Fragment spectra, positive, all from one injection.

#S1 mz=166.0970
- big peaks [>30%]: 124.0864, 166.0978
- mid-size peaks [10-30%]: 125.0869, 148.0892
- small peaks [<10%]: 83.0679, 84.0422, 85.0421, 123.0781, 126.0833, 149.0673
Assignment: C8H12N3O+; most likely C8H11N3O as [M+H]+. No structure assigned. Likely class: Organonitrogen compounds. This scan alone may not settle the call. Estimated probability 0.90. Observed at 10.0 min.
Peak formulas, by exact mass: 124.0864 C6H10N3+ loss of C2H2O | 166.0978 C8H12N3O+ (precursor)
Chance of each structure for C8H11N3O [M+H]+: N-(2,5-dimethylpyrimidin-4-yl)acetamide, CC(=O)Nc1nc(C)ncc1C (in silico) (0.07) | N-(2,6-dimethylpyrimidin-4-yl)acetamide, CC(=O)Nc1cc(C)nc(C)n1 (in silico) (0.06) | N-(4,6-dimethylpyrimidin-2-yl)acetamide, CC(=O)Nc1nc(C)cc(C)n1 (0.05) | something else (0.82)

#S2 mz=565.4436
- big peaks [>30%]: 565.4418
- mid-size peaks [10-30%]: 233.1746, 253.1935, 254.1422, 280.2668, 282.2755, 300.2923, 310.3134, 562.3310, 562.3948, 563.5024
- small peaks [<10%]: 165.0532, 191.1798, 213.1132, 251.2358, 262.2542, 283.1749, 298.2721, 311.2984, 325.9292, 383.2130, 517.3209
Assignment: Best ion formula, uncertain: C32H62NaO6+. This ion alone may not settle the call. Observed at 9.8 min.

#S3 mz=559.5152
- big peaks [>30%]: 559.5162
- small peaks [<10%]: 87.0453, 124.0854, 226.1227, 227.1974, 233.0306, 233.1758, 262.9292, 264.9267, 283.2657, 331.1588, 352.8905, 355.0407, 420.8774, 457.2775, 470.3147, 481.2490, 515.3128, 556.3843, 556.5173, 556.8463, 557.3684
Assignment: Best ion formula, uncertain: C34H68N2NaO2+. This ion alone may not settle the call. Observed at 10.5 min.

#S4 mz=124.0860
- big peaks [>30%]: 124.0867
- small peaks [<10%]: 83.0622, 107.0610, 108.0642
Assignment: The ion is C6H10N3+. Possibly formed in the source. Observed at 10.1 min.

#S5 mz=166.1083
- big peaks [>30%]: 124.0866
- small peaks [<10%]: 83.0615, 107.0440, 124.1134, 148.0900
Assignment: C7H12N5+; most likely C7H11N5 as [M+H]+. No structure assigned. This scan alone may not settle the call. Estimated probability 0.76. Observed at 10.0 min.
Peak formulas, by exact mass: 124.0866 C6H10N3+ loss of CH2N2
Chance of each structure for C7H11N5 [M+H]+: 2-(4,6-dimethylpyrimidin-2-yl)guanidine, Cc1cc(C)nc(N=C(N)N)n1 (0.15) | 2-(2,6-dimethylpyrimidin-4-yl)guanidine, Cc1cc(N=C(N)N)nc(C)n1 (0.06) | something else (0.79)

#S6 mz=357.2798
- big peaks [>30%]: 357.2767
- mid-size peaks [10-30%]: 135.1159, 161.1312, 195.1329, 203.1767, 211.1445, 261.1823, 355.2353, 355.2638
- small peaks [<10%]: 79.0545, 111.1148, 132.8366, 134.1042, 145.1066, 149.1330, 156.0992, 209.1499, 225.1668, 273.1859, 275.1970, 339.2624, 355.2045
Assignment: Best ion formula, uncertain: C24H37O2+. Observed at 10.3 min.

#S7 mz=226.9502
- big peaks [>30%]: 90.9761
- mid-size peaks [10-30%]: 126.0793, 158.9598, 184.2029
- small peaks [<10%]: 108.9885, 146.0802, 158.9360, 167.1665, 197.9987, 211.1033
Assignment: Likely salt cluster ion: C3H3O6Na4+. Estimated probability 0.97. Observed at 10.1 min.

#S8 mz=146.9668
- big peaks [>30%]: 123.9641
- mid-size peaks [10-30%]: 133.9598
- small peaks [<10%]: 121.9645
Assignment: Reads as inorganic or metal-containing ion. Estimated probability 0.80. Observed at 10.2 min.

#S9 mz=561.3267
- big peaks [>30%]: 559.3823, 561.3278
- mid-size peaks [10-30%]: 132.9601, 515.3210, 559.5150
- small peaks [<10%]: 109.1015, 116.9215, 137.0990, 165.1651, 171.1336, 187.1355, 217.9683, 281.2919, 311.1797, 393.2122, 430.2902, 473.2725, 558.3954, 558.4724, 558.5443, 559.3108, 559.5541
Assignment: Precursor loses CH2O2 to 515.3210. Low-mass fragments fit 109.1015 C8H13+. No formula scored well. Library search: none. Observed at 10.3 min.

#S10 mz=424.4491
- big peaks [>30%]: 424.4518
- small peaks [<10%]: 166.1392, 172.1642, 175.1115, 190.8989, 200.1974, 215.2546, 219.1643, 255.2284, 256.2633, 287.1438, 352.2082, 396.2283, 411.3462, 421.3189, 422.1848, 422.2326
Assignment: Best ion formula, uncertain: C28H58NO+. This scan alone may not settle the call. Observed at 10.0 min.

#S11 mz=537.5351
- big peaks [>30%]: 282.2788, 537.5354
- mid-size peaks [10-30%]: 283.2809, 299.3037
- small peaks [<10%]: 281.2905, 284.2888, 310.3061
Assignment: C34H69N2O2+; most likely C34H68N2O2 as [M+H]+. No structure assigned. This scan alone may not settle the call. Estimated probability 0.79. Observed at 10.5 min.
Peak formulas, by exact mass: 282.2788 C18H36NO+ | 299.3037 C18H39N2O+ | 537.5354 C34H69N2O2+ (precursor)
Chance of each structure for C34H68N2O2 [M+H]+: N-[2-(hexadecanoylamino)ethyl]hexadecanamide, CCCCCCCCCCCCCCCC(=O)NCCNC(=O)CCCCCCCCCCCCCCC (0.24) | 2-hexyl-N-[2-(2-hexyldecanoylamino)ethyl]decanamide, CCCCCCCCC(CCCCCC)C(=O)NCCNC(=O)C(CCCCCC)CCCCCCCC (0.04) | something else (0.72)

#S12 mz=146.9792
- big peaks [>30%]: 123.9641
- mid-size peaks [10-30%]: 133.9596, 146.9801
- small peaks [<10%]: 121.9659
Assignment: Reads as inorganic or metal-containing ion. Estimated probability 0.80. Observed at 10.4 min.

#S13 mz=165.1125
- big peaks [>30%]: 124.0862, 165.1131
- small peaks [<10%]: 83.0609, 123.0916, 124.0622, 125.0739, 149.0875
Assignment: Best ion formula, uncertain: C8H13N4+. This scan alone may not settle the call. Estimated probability 0.69. Observed at 10.2 min.
Peak formulas, by exact mass: 83.0609 C4H7N2+ loss of C4H6N2 | 123.0916 C7H11N2+ loss of CH2N2 | 124.0862 C6H10N3+ loss of C2H3N | 165.1131 C8H13N4+ (precursor)

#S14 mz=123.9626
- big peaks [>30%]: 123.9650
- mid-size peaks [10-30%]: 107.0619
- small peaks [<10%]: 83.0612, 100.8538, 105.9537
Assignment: Reads as inorganic or metal-containing ion. This scan alone may not settle the call. Estimated probability 0.71. Observed at 10.3 min.

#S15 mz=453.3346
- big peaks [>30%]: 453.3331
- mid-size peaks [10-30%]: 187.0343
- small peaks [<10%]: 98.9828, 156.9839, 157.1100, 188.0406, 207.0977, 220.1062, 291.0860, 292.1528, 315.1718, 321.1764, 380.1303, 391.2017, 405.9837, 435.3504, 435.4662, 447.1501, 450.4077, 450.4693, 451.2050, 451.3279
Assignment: Best ion formula, uncertain: C30H45O3+. This scan alone may not settle the call. Observed at 10.0 min.

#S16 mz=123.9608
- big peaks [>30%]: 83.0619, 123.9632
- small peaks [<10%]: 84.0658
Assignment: Reads as inorganic or metal-containing ion. This scan alone may not settle the call. Estimated probability 0.52. Observed at 10.4 min.

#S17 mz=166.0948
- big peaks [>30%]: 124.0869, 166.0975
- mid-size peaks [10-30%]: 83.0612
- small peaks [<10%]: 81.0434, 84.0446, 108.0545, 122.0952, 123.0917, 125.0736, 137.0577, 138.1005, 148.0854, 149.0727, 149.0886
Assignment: C8H12N3O+; most likely C8H11N3O as [M+H]+. No structure assigned. Estimated probability 0.87. Observed at 10.0 min.
Peak formulas, by exact mass: 83.0612 C4H7N2+ loss of C4H5NO | 84.0446 C4H6NO+ loss of C4H6N2 | 108.0545 C5H6N3+ loss of C3H6O | 123.0917 C7H11N2+ loss of HNCO | 124.0869 C6H10N3+ loss of C2H2O | 166.0975 C8H12N3O+ (precursor)
Chance of each structure for C8H11N3O [M+H]+: CC(=O)Nc1ccc(C)c(N)n1 (in silico) (0.08) | CC(=O)Nc1cc(C)cc(N)n1 (in silico) (0.04) | CC(=O)Nc1nc(N)ccc1C (in silico) (0.03) | something else (0.85)

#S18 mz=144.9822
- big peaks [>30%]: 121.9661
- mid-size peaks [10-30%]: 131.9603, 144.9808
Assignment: Reads as inorganic or metal-containing ion. Estimated probability 0.80. Observed at 10.3 min.

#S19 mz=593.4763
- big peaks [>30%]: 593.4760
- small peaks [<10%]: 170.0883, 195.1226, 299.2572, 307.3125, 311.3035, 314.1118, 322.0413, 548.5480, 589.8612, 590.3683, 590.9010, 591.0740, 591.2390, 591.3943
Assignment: Best ion formula, uncertain: C36H65O6+. This scan alone may not settle the call. Observed at 10.3 min.

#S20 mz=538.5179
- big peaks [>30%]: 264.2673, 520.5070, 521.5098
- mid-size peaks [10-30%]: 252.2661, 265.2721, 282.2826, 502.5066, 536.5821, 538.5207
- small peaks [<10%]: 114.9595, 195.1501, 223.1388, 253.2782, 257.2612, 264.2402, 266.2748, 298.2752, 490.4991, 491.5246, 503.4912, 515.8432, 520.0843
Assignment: A weak lead: Cer 34:1;O2, C34H67NO3, [M+H]+. This scan alone may not settle the call. Estimated probability 0.69. Observed at 9.9 min.
Peak formulas, by exact mass: 264.2673 C18H34N+ | 298.2752 C18H36NO2+ | 490.4991 C33H64NO+ loss of CH4O2 | 520.5070 C34H66NO2+ loss of H2O | 538.5207 C34H68NO3+ (precursor)

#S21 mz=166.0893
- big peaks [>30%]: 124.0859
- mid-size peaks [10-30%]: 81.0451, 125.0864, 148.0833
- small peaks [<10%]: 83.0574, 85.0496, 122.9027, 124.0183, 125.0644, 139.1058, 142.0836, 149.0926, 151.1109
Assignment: No formula scored well. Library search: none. Observed at 10.2 min.

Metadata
Organism: Homo sapiens
Instrument: maXis impact HD
Study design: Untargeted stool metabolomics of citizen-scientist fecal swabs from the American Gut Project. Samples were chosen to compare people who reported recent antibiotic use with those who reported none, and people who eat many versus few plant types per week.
Material: stool (fecal swab)
Extract: 90% ethanol-water
Method: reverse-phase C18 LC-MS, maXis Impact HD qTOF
Study: American Gut Phase 1 - Metabolomics
Keywords: human, stool, fecal, metabolome
MassIVE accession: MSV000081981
